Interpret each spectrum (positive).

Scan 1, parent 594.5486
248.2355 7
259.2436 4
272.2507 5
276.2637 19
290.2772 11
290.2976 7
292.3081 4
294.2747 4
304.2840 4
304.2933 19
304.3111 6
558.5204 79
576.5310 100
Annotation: Ion formula probably C37H72NO4+. This scan alone may not settle the call. Eluted at 690 s.

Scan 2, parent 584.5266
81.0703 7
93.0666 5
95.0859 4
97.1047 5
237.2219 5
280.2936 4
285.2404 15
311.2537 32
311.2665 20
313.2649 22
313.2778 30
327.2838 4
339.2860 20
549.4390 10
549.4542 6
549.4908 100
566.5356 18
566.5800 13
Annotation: The ion is C35H70NO5+. This scan alone may not settle the call. Eluted at 690 s.

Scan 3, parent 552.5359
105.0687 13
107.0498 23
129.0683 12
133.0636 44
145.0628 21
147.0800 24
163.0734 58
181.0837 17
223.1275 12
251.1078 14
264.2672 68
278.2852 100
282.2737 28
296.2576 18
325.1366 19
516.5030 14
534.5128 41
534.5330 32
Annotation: Ion formula probably C35H70NO3+. This scan alone may not settle the call. Eluted at 689 s.

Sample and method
Source given for the study: unidentified soil organisms
MS platform: TripleTOF 5600
This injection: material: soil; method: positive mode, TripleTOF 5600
Dataset: Nitrogen deposition soil samples
